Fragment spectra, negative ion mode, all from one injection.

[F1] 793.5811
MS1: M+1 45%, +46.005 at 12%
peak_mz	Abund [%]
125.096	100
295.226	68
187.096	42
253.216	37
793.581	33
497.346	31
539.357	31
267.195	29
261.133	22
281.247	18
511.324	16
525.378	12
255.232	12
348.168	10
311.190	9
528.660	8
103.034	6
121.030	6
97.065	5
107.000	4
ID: Best ion formula, uncertain: C46H81O10-. (p = 0.78). RT = 4.0 min Collision energy 35.
Peak assignments: m/z 97.065 C6H9O- | m/z 121.030 C7H5O2- | m/z 125.096 C8H13O- | m/z 187.096 C9H15O4- | m/z 253.216 C16H29O2- | m/z 255.232 C16H31O2- | m/z 261.133 C12H21O6- | m/z 267.195 C16H27O3- | m/z 281.247 C18H33O2- | m/z 295.226 C18H31O3- | m/z 497.346 C28H49O7- | m/z 511.324 C28H47O8- | m/z 525.378 C30H53O7- | m/z 539.357 C30H51O8- | m/z 793.581 C46H81O10- (precursor)

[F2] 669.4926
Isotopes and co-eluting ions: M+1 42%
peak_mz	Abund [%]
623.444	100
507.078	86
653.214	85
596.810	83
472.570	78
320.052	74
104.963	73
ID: Best ion formula, uncertain: C38H69O9-. A better scan would help confirm this. Some main peaks are unassigned, so the spectrum may be mixed. RT = 4.1 min Collision energy 35.

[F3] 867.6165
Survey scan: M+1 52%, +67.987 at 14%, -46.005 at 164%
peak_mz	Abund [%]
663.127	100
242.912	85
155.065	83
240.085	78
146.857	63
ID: Best ion formula, uncertain: C49H87O12-. This ion alone may not settle the call. RT = 4.0 min Collision energy 35.

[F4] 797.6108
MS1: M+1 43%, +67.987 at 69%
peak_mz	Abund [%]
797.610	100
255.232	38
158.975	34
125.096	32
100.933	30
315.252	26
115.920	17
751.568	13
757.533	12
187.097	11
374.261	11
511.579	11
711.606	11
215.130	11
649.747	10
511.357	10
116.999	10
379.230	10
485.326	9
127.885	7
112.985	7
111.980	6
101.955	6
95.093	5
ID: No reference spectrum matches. No formula scored well. Mass differences fit C2H6O to 751.568, C3H2O3 to 711.606. RT = 4.1 min Collision energy 35.

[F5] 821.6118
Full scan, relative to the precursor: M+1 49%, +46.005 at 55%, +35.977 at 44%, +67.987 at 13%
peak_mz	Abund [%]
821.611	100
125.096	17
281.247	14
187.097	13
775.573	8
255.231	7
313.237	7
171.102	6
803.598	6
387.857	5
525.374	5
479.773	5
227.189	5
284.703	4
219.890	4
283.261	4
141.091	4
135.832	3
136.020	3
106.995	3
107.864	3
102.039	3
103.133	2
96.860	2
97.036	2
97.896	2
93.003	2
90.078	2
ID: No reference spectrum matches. No formula scored well. Mass differences fit H2O to 803.598, C2H6O to 775.573. RT = 4.1 min Collision energy 35.

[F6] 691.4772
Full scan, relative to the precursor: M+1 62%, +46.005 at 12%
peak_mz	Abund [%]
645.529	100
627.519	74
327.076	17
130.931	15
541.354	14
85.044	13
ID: Best ion formula, uncertain: C38H66F3O7-. This ion alone may not settle the call. Some main peaks are unassigned, so the spectrum may be mixed. RT = 4.0 min Collision energy 35.

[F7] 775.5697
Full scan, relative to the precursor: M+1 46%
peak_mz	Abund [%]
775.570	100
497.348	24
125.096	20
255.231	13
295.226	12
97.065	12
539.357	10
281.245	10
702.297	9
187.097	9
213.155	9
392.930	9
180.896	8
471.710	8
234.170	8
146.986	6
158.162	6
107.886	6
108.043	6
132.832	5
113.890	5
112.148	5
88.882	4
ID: Best ion formula, uncertain: C46H79O9-. RT = 4.0 min Collision energy 35.
Peak assignments: m/z 97.065 C6H9O- | m/z 125.096 C8H13O- | m/z 187.097 C9H15O4- | m/z 255.231 C16H31O2- | m/z 281.245 C18H33O2- | m/z 295.226 C18H31O3- | m/z 497.348 C28H49O7- | m/z 539.357 C30H51O8- | m/z 775.570 C46H79O9- (precursor)

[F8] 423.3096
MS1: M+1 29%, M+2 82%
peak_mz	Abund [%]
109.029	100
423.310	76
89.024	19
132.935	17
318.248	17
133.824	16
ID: Best ion formula, uncertain: C25H43O5-. A better scan would help confirm this. (p = 0.70). RT = 4.0 min Collision energy 35.
Peak assignments: m/z 89.024 C3H5O3- | m/z 109.029 C6H5O2- | m/z 423.310 C25H43O5- (precursor)

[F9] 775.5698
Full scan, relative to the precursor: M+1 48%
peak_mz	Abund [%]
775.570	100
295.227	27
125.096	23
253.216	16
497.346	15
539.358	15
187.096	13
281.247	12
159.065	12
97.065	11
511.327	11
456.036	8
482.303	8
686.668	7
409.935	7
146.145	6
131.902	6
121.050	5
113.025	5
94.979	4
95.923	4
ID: Best ion formula, uncertain: C46H79O9-. RT = 4.1 min Collision energy 35.
Peak assignments: m/z 97.065 C6H9O- | m/z 113.025 C5H5O3- | m/z 121.050 C4H9O4- | m/z 125.096 C8H13O- | m/z 159.065 C7H11O4- | m/z 187.096 C9H15O4- | m/z 253.216 C16H29O2- | m/z 281.247 C18H33O2- | m/z 295.227 C18H31O3- | m/z 497.346 C28H49O7- | m/z 511.327 C28H47O8- | m/z 539.358 C30H51O8- | m/z 775.570 C46H79O9- (precursor)

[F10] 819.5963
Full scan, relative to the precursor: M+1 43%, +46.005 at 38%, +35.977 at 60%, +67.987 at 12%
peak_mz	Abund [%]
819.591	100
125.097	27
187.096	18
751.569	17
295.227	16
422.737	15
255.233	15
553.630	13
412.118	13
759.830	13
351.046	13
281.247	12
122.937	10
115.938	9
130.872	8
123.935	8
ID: Best ion formula, uncertain: C48H83O10-. RT = 4.1 min Collision energy 35.
Peak assignments: m/z 125.097 C8H13O- | m/z 187.096 C9H15O4- | m/z 255.233 C16H31O2- | m/z 281.247 C18H33O2- | m/z 295.227 C18H31O3- | m/z 751.569 C44H79O9- loss of C4H4O | m/z 819.591 C48H83O10- (precursor)

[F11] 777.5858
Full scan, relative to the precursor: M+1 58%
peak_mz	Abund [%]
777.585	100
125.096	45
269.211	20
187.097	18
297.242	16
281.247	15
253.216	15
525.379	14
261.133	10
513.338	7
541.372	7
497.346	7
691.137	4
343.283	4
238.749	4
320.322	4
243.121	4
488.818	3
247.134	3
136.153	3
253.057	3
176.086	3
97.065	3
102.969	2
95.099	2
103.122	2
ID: Best ion formula, uncertain: C46H81O9-. RT = 4.0 min Collision energy 35.
Peak assignments: m/z 97.065 C6H9O- | m/z 125.096 C8H13O- | m/z 187.097 C9H15O4- | m/z 243.121 C12H19O5- | m/z 247.134 C15H19O3- | m/z 253.057 C8H13O9- | m/z 253.216 C16H29O2- | m/z 261.133 C12H21O6- | m/z 269.211 C16H29O3- | m/z 281.247 C18H33O2- | m/z 297.242 C18H33O3- | m/z 343.283 C20H39O4- | m/z 497.346 C28H49O7- | m/z 513.338 C28H49O8- | m/z 525.379 C30H53O7- | m/z 541.372 C30H53O8- | m/z 777.585 C46H81O9- (precursor)

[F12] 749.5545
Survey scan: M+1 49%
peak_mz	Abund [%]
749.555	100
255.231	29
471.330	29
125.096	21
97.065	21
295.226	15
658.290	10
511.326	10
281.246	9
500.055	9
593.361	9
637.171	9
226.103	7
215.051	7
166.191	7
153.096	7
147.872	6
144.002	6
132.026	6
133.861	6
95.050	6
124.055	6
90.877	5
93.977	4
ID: Best ion formula, uncertain: C44H77O9-. This ion alone may not settle the call. (p = 0.72). RT = 4.0 min Collision energy 35.
Peak assignments: m/z 95.050 C6H7O- | m/z 97.065 C6H9O- | m/z 125.096 C8H13O- | m/z 255.231 C16H31O2- | m/z 281.246 C18H33O2- | m/z 295.226 C18H31O3- | m/z 471.330 C26H47O7- | m/z 511.326 C28H47O8- | m/z 749.555 C44H77O9- (precursor)

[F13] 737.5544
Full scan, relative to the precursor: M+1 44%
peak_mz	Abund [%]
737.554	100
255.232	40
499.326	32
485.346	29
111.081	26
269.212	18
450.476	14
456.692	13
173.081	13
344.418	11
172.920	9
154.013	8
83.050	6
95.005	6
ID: Best ion formula, uncertain: C43H77O9-. RT = 4.0 min Collision energy 35.
Peak assignments: m/z 83.050 C5H7O- | m/z 111.081 C7H11O- | m/z 173.081 C8H13O4- | m/z 255.232 C16H31O2- | m/z 269.212 C16H29O3- | m/z 485.346 C27H49O7- | m/z 499.326 C27H47O8- | m/z 737.554 C43H77O9- (precursor)

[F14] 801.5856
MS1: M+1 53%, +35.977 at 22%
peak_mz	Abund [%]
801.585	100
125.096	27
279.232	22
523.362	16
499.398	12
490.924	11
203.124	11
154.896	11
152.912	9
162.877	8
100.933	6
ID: Best ion formula, uncertain: C48H81O9-. RT = 4.0 min Collision energy 35.
Peak assignments: m/z 125.096 C8H13O- | m/z 279.232 C18H31O2- | m/z 499.398 C29H55O6- | m/z 523.362 C30H51O7- | m/z 801.585 C48H81O9- (precursor)

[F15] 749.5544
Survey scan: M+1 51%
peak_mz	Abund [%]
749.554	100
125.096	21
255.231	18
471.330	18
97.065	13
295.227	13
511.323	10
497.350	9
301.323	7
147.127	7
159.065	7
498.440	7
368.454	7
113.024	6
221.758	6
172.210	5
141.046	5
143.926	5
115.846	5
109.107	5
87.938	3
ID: Best ion formula, uncertain: C44H77O9-. This ion alone may not settle the call. (p = 0.79). RT = 4.1 min Collision energy 35.
Peak assignments: m/z 97.065 C6H9O- | m/z 113.024 C5H5O3- | m/z 125.096 C8H13O- | m/z 159.065 C7H11O4- | m/z 255.231 C16H31O2- | m/z 295.227 C18H31O3- | m/z 471.330 C26H47O7- | m/z 497.350 C28H49O7- | m/z 511.323 C28H47O8- | m/z 749.554 C44H77O9- (precursor)

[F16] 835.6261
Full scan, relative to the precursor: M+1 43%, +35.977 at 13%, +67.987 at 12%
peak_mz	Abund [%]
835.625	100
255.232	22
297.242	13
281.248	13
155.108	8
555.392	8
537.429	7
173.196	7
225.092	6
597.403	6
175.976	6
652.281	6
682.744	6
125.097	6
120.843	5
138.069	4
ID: Ion formula C49H87O10-; adduct and structure open. A better scan would help confirm this. (p = 0.93). RT = 4.1 min Collision energy 35.
Peak assignments: m/z 125.097 C8H13O- | m/z 155.108 C9H15O2- | m/z 225.092 C15H13O2- | m/z 255.232 C16H31O2- | m/z 281.248 C18H33O2- | m/z 297.242 C18H33O3- | m/z 555.392 C31H55O8- | m/z 597.403 C33H57O9- | m/z 835.625 C49H87O10- (precursor)

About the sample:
Organism: Homo sapiens
Acquired on: Obitrap ID-X Tribrid
Sample metadata: method: HILIC, negative ESI, metabolomics; clinical group: deceased body donor; decomposition stage: Fresh; time: 2-10 days (fresh, pre-placement); material: tibial bone
Data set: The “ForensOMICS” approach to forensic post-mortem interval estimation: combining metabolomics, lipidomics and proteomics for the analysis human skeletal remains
